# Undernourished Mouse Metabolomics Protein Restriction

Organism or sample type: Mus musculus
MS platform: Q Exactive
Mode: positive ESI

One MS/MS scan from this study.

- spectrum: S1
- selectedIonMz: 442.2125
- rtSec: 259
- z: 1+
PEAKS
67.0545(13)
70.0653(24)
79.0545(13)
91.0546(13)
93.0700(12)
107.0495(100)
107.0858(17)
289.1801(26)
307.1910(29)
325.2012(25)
Best ion formula, uncertain: C21H32NO9+. This scan alone may not settle the call. Confidence 0.58.
Peaks: 67.0545: C5H7+; 79.0545: C6H7+; 91.0546: C7H7+; 93.0700: C7H9+; 107.0495: C7H7O+; 107.0858: C8H11+; 289.1801: C18H25O3+ (C3H7NO6 lost); 307.1910: C18H27O4+ (C3H5NO5 lost); 325.2012: C18H29O5+ (C3H3NO4 lost)
